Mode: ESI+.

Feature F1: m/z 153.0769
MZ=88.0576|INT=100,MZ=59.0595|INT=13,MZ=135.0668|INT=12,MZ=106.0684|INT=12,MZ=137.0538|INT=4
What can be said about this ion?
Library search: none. Formula: undetermined. Mass differences fit H2O to 135.0668. Low-mass fragments fit 135.0668 C6H7N4+. Observed at 10.9 min. Collision energy 50.

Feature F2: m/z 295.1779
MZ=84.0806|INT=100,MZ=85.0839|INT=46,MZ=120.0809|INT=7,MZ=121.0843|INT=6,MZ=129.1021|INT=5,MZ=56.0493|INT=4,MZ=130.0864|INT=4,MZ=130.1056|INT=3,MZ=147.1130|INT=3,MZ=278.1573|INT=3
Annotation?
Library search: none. Formula: undetermined. Low-mass fragments fit 129.1021 C6H13N2O+, 120.0809 C8H10N+, 84.0806 C5H10N+. Often a marker: 84.0806 (lysine or pipecolate immonium); isomers are possible. The spectrum may be mixed. Observed at 10.9 min. Collision energy 50.

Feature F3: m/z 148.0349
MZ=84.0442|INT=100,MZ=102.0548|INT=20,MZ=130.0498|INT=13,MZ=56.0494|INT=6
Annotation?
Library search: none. Formula: undetermined. Low-mass fragments fit 84.0442 C4H6NO+, 56.0494 C3H6N+. Often a marker: 84.0442 (glutamate or glutamine fragment); isomers are possible. The spectrum may be mixed. Observed at 11.0 min. Collision energy 50.

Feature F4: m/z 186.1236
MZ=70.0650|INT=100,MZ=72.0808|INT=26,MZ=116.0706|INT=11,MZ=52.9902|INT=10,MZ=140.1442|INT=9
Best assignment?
Likely multiply charged ion. This ion alone may not settle the call. Estimated probability 0.90. Observed at 11.0 min. Collision energy 50.

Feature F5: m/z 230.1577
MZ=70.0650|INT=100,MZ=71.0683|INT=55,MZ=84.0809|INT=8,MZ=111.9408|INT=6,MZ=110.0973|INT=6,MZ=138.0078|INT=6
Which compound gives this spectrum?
The ion is C11H21N2O3+. What was isolated is the M+1 isotope of that ion. Estimated probability 0.97. Observed at 11.2 min. Collision energy 50.

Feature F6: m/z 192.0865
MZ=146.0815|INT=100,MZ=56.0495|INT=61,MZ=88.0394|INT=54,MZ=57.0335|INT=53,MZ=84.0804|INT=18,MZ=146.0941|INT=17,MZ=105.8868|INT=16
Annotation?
C7H14NO5+; most likely C7H13NO5 as [M+H]+. No structure assigned. Class: Carboxylic acids and derivatives. Estimated probability 0.88. Observed at 11.8 min. Collision energy 50.
Ranked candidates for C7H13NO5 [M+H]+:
24% CC(NC(C(=O)O)C(C)O)C(=O)O
8% CC(CO)NC(CC(=O)O)C(=O)O
68% something else

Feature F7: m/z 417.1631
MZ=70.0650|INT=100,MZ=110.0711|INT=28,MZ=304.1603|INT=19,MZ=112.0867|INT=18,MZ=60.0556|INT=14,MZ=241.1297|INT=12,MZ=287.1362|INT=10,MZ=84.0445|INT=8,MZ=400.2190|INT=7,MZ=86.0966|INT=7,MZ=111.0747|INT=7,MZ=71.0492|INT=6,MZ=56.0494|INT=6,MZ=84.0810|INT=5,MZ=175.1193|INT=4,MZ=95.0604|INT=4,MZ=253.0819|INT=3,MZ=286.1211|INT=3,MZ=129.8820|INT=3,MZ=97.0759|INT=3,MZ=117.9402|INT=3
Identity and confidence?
Tentatively CSCCC(N)C(=O)NC(Cc1cnc[nH]1)C(=O)NC(CCC(=O)O)C(=O)O or a related isomer (C16H25N5O6S, [M+H]+). What was isolated is the M+1 isotope of that ion. Estimated probability 0.54. The spectrum may be mixed. Observed at 11.8 min. Collision energy 50.

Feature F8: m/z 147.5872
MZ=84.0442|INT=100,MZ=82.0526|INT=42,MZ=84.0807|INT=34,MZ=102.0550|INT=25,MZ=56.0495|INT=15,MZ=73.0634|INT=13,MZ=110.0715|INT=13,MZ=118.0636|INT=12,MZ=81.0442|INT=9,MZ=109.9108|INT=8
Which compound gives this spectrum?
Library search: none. Formula: undetermined. The spectrum may be mixed. Observed at 11.9 min. Collision energy 50.

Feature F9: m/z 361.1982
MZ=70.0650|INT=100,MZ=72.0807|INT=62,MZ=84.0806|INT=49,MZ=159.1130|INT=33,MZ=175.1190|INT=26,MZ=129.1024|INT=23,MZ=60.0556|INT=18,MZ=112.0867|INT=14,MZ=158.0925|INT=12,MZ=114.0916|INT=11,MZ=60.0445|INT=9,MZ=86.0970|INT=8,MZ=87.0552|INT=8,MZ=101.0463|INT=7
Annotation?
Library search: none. Tentative formulas, best first: C17H25N6O3+, score 0.13. Low-mass fragments fit 159.1130 C7H15N2O2+, 129.1024 C6H13N2O+, 84.0806 C5H10N+, 72.0807 C4H10N+, 70.0650 C4H8N+. Often a marker: 84.0806 (lysine or pipecolate immonium), 70.0650 (proline immonium); isomers are possible. The spectrum may be mixed. Observed at 12.1 min. Collision energy 50.

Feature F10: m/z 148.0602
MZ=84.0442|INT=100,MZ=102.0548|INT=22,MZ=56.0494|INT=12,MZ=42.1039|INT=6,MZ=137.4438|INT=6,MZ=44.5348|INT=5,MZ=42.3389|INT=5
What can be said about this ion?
Likely glutamic acid, NC(CCC(=O)O)C(=O)O or a close isomer (C5H9NO4, [M+H]+). Class: Carboxylic acids and derivatives. Estimated probability 0.75. Observed at 12.2 min. Collision energy 50.
Ranked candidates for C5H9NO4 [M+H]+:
46% glutamic acid, NC(CCC(=O)O)C(=O)O
54% something else

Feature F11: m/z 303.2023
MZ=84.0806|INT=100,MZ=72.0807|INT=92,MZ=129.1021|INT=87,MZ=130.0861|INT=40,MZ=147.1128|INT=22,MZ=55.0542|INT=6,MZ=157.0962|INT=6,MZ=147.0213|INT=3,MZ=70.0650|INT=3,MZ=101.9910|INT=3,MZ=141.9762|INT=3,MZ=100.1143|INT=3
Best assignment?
Main product ions: 84.0806 C5H10N+, 72.0807 C4H10N+. Tentatively valylglycyllysine, CC(C)C(N)C(=O)NCC(=O)NC(CCCCN)C(=O)O or a related isomer (C13H26N4O4, [M+H]+). Estimated probability 0.63. Observed at 12.2 min. Collision energy 50.
Ranked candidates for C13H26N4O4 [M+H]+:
63% valylglycyllysine, CC(C)C(N)C(=O)NCC(=O)NC(CCCCN)C(=O)O
37% something else

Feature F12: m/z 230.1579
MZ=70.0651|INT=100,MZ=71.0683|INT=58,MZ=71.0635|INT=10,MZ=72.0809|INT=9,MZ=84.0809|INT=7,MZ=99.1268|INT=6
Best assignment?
The ion is C11H21N2O3+. What was isolated is the M+1 isotope of that ion. Estimated probability 0.94. Observed at 12.3 min. Collision energy 50.

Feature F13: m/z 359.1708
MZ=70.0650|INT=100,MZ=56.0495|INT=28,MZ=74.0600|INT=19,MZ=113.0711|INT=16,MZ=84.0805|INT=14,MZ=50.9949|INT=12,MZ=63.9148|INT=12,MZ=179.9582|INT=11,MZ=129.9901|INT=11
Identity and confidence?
Ion formula probably C18H23N4O4+. Estimated probability 0.65. Observed at 12.4 min. Collision energy 50.

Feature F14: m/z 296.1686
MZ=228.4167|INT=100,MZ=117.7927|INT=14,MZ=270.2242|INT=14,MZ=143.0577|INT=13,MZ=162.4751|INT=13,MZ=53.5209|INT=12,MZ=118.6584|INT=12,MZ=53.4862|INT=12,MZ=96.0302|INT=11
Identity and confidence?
The ion is C11H23N5NaO3+. A better scan would help confirm this. Some main peaks are unassigned, so the spectrum may be mixed. Observed at 12.4 min. Collision energy 50.

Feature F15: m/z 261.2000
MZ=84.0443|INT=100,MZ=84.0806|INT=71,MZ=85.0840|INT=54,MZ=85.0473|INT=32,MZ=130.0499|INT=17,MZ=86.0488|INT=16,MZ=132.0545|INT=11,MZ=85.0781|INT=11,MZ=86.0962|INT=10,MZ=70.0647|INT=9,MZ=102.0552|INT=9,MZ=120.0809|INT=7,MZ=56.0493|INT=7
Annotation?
Tentatively H-Lys-Leu-OH, CC(C)CC(NC(=O)C(N)CCCCN)C(=O)O or a related isomer (C12H25N3O3, [M+H]+). Class: Carboxylic acids and derivatives. What was isolated is the M+1 isotope of that ion. Estimated probability 0.53. Observed at 12.4 min. Collision energy 50.

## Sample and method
Source: Escherichia coli
Acquired on: Thermo Orbitrap Exploris 240
Run details: dose: 4x MIC; material: culture supernatant; strain: clinical isolate; time: 2 h
Title: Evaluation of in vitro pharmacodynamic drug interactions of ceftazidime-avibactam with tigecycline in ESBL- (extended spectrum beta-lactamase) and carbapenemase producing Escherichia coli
